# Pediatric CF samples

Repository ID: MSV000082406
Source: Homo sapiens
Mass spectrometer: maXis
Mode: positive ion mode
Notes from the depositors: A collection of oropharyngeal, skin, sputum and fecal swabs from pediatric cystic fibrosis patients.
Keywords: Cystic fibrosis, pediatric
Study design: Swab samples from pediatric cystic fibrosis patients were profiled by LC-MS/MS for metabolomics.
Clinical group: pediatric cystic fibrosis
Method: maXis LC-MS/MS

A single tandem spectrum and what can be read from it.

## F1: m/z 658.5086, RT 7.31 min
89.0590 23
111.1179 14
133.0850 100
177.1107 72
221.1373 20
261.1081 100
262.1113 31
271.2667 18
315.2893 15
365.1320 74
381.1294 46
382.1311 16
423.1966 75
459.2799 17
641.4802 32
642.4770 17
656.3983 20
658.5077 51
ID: Ion C33H72NO11+, likely [M+NH4]+ of C33H68O11; structure open. Some main peaks are unassigned, so the spectrum may be mixed.
